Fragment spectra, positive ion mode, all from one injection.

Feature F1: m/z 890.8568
> 873.7888[8]
> 617.5499[30]
> 605.5496[10] C39H73O4+
> 603.5333[75]
> 593.5485[16] C38H73O4+
> 591.5328[100] C38H71O4+
> 589.5187[22]
> 577.5187[24] C37H69O4+
> 575.5023[4]
> 265.2528[3]
Assignment: Ion formula probably C57H112NO5+. It comes off at 10.6 min.

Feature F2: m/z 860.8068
> 843.7849[64] C55H103O5+ (NH3 lost)
> 759.5778[37]
> 601.5153[50]
> 587.5277[100] C38H69NO3+•
> 578.5251[19]
> 575.4925[23] C36H65NO4+•
> 563.5471[23]
> 563.5229[30]
> 563.4936[23] C35H65NO4+•
> 561.5233[51] C37H69O3+
Assignment: Composition C55H106NO5+; not identified further. Class: Glycerolipids. A better scan would help confirm this. It comes off at 10.7 min.

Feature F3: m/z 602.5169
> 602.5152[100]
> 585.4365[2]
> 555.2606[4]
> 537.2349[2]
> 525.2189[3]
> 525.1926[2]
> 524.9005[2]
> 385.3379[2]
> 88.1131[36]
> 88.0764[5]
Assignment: Low-mass fragments fit 88.1131 C5H14N+, 88.0764 C4H10NO+. No formula scored well. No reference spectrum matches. It comes off at 12.4 min.

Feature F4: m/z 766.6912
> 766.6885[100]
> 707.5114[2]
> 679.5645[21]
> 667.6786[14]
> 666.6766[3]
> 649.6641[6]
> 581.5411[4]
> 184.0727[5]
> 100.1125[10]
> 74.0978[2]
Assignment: Ion formula probably C47H92NO6+. This spectrum alone may not be enough to confirm it. It comes off at 9.1 min.

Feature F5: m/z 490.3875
> 490.3878[100] precursor
> 391.2843[9] C24H39O4+ (C6H13N lost)
> 370.3567[10]
> 149.0250[6]
> 100.1124[81] C6H14N+
> 88.1134[3]
> 83.0880[7]
Assignment: C30H52NO4+; most likely C30H51NO4 as [M+H]+. No structure assigned. It comes off at 11.0 min.

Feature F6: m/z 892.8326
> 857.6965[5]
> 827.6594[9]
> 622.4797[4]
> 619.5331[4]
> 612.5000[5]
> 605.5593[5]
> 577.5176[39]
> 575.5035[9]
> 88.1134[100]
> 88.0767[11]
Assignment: Ion formula probably C56H110NO6+. A better scan would help confirm this. It comes off at 10.3 min.

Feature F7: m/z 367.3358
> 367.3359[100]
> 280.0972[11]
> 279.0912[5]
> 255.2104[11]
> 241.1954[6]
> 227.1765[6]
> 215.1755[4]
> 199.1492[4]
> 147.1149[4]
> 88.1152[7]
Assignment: Ion formula probably C27H43+. It comes off at 10.7 min.

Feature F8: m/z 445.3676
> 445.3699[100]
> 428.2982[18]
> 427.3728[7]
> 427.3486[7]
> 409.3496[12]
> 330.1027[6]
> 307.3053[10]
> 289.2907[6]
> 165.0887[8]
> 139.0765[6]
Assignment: Ion formula probably C29H49O3+. It comes off at 9.5 min.

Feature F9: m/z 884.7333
> 884.7364[100] precursor
> 867.7028[17] C55H95O7+ (NH3 lost)
> 849.6906[2]
> 625.5156[2]
> 611.4672[3] C39H63O5+
> 577.5192[3] C37H69O4+
> 575.5024[61] C37H67O4+
> 573.4876[25] C37H65O4+
> 549.4874[2] C35H65O4+
Assignment: Ion formula probably C55H98NO7+. It comes off at 9.5 min.

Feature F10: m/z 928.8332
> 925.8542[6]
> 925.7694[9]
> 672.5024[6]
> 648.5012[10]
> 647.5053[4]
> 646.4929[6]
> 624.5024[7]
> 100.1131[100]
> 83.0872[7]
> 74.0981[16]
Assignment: Ion formula probably C59H110NO6+. It comes off at 10.1 min.

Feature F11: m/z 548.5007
> 548.5034[76] precursor
> 531.4800[13] C35H63O3+ (NH3 lost)
> 531.4594[5]
> 475.4151[100] C31H55O3+ (C4H11N lost)
> 419.3519[73] C27H47O3+ (C8H19N lost)
> 205.1217[9] C13H17O2+
> 167.0688[17]
> 163.1142[8]
> 149.0619[28]
> 107.0488[19] C7H7O+
Assignment: Likely Irganox 1076, CCCCCCCCCCCCCCCCCCOC(=O)CCc1cc(C(C)(C)C)c(O)c(C(C)(C)C)c1 or a close isomer (C35H62O3, [M+NH4]+). Class: Fatty Acyls. It comes off at 9.4 min.
Structure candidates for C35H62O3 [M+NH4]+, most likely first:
- 0.38 Irganox 1076, CCCCCCCCCCCCCCCCCCOC(=O)CCc1cc(C(C)(C)C)c(O)c(C(C)(C)C)c1
- 0.03 octadecyl 3-(2,3-ditert-butyl-4-hydroxyphenyl)propanoate, CCCCCCCCCCCCCCCCCCOC(=O)CCc1ccc(O)c(C(C)(C)C)c1C(C)(C)C
- 0.59 none of these

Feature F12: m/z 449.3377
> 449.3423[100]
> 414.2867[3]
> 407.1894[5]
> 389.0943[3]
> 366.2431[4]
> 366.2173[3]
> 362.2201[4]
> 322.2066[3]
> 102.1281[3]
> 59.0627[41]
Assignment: Low-mass fragments fit 102.1281 C6H16N+. No formula scored well. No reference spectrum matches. It comes off at 11.5 min.

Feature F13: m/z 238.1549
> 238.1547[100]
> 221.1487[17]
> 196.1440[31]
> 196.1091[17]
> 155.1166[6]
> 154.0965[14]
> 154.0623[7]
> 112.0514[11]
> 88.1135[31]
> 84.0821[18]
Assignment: Precursor loses C2H2O to 196.1440, C3H6 to 196.1091. No formula scored well. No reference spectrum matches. It comes off at 13.0 min.

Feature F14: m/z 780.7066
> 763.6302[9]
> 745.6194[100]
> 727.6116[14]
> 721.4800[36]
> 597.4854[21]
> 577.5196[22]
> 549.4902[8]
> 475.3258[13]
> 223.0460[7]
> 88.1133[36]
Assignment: Ion formula probably C48H94NO6+. A better scan would help confirm this. It comes off at 9.1 min.

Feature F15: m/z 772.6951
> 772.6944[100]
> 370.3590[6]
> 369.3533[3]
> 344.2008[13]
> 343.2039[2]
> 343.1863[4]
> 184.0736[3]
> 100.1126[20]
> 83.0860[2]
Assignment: Low-mass fragments fit 100.1126 C6H14N+, 83.0860 C6H11+. No formula scored well. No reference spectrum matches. It comes off at 10.5 min.

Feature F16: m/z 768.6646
> 768.6674[100] precursor
> 751.6398[22] C53H83O2+ (NH3 lost)
> 669.5590[2] C47H73O2+ (C6H13N lost)
> 627.5311[3]
> 397.3130[3] C27H41O2+
> 205.1225[3] C13H17O2+
> 191.1075[6] C12H15O2+
> 184.0732[5]
> 151.0758[8] C9H11O2+
> 149.1324[3] C11H17+
Assignment: C53H86NO2+; most likely C53H82O2 as [M+NH4]+. No structure assigned. Class: Prenol lipids. It comes off at 9.4 min.
Structure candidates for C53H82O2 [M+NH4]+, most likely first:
- 0.30 plastochromanol 8, CC(C)=CCCC(C)=CCCC(C)=CCCC(C)=CCCC(C)=CCCC(C)=CCCC(C)=CCCC(C)=CCCC1(C)CCc2cc(O)c(C)c(C)c2O1
- 0.17 plastoquinol-9, CC(C)=CCCC(C)=CCCC(C)=CCCC(C)=CCCC(C)=CCCC(C)=CCCC(C)=CCCC(C)=CCCC(C)=CCc1cc(O)c(C)c(C)c1O
- 0.53 none of these

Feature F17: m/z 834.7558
> 817.6957[23]
> 775.5247[5]
> 603.5311[5]
> 577.5196[10] C37H69O4+
> 575.5035[14] C37H67O4+
> 549.4872[13] C35H65O4+
> 523.4723[100] C33H63O4+
> 521.4572[6] C33H61O4+
> 184.0730[15] C9H12O4+•
> 88.1139[16]
Assignment: Ion formula probably C52H100NO6+. It comes off at 9.5 min.

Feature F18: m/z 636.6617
> 636.6646[100] precursor
> 618.6531[28] C42H84NO+ (H2O lost)
> 601.5155[1]
> 537.5569[1]
> 537.5285[1]
> 368.3882[6] C24H50NO+
> 286.3100[3] C18H40NO+
> 282.2768[1]
> 268.2999[19] C18H38N+
> 267.1912[1]
Assignment: [M+H]+ of C42H85NO2; a weak lead is N-[(2S,3R)-3-hydroxyoctadecan-2-yl]tetracosanamide, CCCCCCCCCCCCCCCCCCCCCCCC(=O)NC(C)C(O)CCCCCCCCCCCCCCC or something close to it. It comes off at 9.3 min.
Structure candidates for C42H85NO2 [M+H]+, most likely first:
- 0.53 N-[(2S,3R)-3-hydroxyoctadecan-2-yl]tetracosanamide, CCCCCCCCCCCCCCCCCCCCCCCC(=O)NC(C)C(O)CCCCCCCCCCCCCCC
- 0.05 N-(1-hydroxyoctadecan-2-yl)tetracosanamide, CCCCCCCCCCCCCCCCCCCCCCCC(=O)NC(CO)CCCCCCCCCCCCCCCC
- 0.42 none of these

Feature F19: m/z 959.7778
> 959.7836[100] precursor
> 956.6987[2]
> 901.7166[3] C58H95NO6+•
> 900.6696[2]
> 899.7135[5] C59H95O6+ (C2H8N2 lost)
> 899.6672[15]
> 874.6915[15] C56H92NO6+ (C5H11N lost)
> 873.6957[1] C57H93O6+ (C4H10N2 lost)
> 822.4727[1]
> 59.0628[3]
Assignment: Ion formula probably C61H103N2O6+. Another ion of the same compound would help confirm this. It comes off at 9.8 min.

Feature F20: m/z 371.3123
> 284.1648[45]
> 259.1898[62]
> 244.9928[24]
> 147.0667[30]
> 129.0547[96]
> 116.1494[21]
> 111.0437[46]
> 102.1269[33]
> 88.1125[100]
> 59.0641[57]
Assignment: Low-mass fragments fit 102.1269 C6H16N+, 88.1125 C5H14N+. No formula scored well. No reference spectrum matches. It comes off at 12.4 min.

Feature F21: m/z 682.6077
> 682.6164[88] precursor
> 665.4694[9]
> 647.5546[6]
> 385.3459[22] C27H45O+
> 369.3531[100] C27H45+
> 367.3360[49] C27H43+
> 259.2419[7] C19H31+
> 241.1977[5]
> 213.1604[7]
> 203.1877[4]
Assignment: Probably CE 18:2;O, C45H76O3, as [M+NH4]+. It comes off at 9.8 min.

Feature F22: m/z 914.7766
> 914.7758[73] precursor
> 879.7413[100] C57H99O6+ (H2O + NH3 lost)
> 861.7332[3]
> 617.5079[2]
> 601.5172[10] C39H69O4+
> 599.5040[9] C39H67O4+
> 597.4879[13] C39H65O4+
Assignment: Ion formula probably C57H104NO7+. It comes off at 9.0 min.

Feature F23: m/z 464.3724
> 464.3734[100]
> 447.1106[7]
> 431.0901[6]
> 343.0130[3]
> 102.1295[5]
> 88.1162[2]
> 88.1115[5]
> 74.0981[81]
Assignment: Ion formula probably C28H50NO4+. This spectrum alone may not be enough to confirm it. It comes off at 11.0 min.

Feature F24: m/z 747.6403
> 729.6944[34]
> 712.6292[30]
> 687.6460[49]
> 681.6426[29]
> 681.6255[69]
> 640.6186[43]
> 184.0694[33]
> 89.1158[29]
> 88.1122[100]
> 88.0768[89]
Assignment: Low-mass fragments fit 88.1122 C5H14N+, 88.0768 C4H10NO+. No formula scored well. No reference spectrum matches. It comes off at 9.2 min.

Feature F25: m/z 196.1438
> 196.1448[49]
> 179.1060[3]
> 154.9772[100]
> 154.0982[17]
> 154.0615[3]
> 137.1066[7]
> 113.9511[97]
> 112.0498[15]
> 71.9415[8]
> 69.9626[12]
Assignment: Precursor loses C3H6 to 154.0982. Low-mass fragments fit 112.0498 C4H6N3O+. No formula scored well. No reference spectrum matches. It comes off at 13.0 min.

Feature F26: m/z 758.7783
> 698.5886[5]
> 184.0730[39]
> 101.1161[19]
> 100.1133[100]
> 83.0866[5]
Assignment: Low-mass fragments fit 100.1133 C6H14N+, 83.0866 C6H11+. No formula scored well. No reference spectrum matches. It comes off at 9.2 min.

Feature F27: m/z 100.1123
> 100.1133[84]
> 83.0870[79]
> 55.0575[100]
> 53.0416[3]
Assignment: Composition C6H14N+; not identified further. It comes off at 11.2 min.

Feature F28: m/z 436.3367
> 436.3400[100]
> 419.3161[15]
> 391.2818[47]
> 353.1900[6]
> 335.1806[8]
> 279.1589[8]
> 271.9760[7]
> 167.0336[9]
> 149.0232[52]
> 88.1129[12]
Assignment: Low-mass fragments fit 88.1129 C5H14N+. No formula scored well. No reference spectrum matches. It comes off at 11.8 min.

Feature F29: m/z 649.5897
> 649.5911[100] precursor
> 562.3959[2]
> 387.3286[2] C26H43O2+
> 373.3090[6] C25H41O2+
> 369.3518[18] C27H45+
> 361.3100[10] C24H41O2+
> 347.2930[2] C23H39O2+
> 319.2666[1]
> 301.2892[1] C22H37+
> 81.0715[2]
Assignment: A weak lead: CE 18:2, C45H76O2, [M+H]+. It comes off at 10.6 min.

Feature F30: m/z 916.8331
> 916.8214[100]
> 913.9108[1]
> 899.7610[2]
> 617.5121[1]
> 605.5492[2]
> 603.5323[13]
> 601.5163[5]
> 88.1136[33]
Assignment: Composition C58H110NO6+; not identified further. A better scan would help confirm this. It comes off at 10.1 min.

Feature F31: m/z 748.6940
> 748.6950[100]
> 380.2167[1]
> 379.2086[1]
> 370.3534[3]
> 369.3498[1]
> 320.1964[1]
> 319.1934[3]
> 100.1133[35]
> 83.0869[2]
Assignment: Ion formula probably C51H90NO2+. It comes off at 10.6 min.

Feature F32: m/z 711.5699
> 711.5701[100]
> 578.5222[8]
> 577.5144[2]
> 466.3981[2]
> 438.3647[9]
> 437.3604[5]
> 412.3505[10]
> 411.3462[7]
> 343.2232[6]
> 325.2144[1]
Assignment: Ion formula probably C47H76NaO3+. Another ion of the same compound would help confirm this. It comes off at 9.2 min.

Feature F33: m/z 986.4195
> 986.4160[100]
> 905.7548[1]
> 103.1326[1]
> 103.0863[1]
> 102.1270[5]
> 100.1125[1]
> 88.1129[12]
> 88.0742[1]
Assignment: Low-mass fragments fit 102.1270 C6H16N+, 100.1125 C6H14N+, 88.1129 C5H14N+. No formula scored well. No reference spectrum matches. It comes off at 10.4 min.

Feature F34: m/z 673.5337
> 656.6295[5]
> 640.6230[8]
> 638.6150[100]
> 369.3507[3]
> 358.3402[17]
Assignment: Reads as inorganic or metal-containing ion. It comes off at 9.2 min.

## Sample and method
Species: Homo sapiens
This injection: treatment: rest; method: reversed-phase LC-MS, positive mode, QTOF; clinical group: scleroderma, high risk, borderline pulmonary pressures; material: plasma
Dataset: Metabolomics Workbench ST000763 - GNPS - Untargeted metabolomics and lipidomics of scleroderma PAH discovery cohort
